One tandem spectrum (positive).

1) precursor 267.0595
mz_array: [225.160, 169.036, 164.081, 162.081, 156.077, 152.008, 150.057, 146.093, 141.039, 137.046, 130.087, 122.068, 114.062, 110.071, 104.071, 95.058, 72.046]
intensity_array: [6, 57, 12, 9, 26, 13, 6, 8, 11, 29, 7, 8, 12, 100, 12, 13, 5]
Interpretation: By mass alone: 104.071 C4H10NO2+. tR 0.3 min.

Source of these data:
Sample origin: Homo sapiens
Instrument: maXis
Preparation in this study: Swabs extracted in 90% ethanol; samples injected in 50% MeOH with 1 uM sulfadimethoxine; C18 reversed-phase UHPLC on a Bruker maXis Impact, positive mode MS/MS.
Material: urine
Method: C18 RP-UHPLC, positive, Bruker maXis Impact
Clinical group: pregnant
Treatment: after probiotic supplement
Project: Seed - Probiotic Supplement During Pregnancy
